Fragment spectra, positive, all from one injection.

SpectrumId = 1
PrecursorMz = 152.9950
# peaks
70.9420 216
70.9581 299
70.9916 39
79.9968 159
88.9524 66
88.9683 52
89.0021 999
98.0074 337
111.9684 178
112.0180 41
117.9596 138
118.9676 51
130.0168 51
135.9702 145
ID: Likely inorganic or metal-containing ion. A better scan would help confirm this. It comes off at 23.0 min.

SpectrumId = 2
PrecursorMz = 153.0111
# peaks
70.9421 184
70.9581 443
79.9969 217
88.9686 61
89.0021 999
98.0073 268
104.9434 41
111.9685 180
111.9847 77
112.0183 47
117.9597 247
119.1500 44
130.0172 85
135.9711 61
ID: Likely inorganic or metal-containing ion. It comes off at 23.0 min.

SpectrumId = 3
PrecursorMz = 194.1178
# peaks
58.0655 191 <C3H8N+>
70.9421 42
70.9581 24
88.9526 51
102.0221 23
107.0493 212 <C7H7O+ loss of C4H9NO>
111.9687 117
111.9843 39
129.9791 60
130.0169 96
135.0443 637 <C8H7O2+ loss of C3H9N>
147.9756 44
170.9915 50
194.1179 999 <precursor>
ID: C11H16NO2+; most likely C11H15NO2 as [M+H]+. No structure assigned. A better scan would help confirm this. It comes off at 23.0 min.

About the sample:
Mass spectrometer: Thermo Q-Exactive Focus
Run type: pooled QC
Study: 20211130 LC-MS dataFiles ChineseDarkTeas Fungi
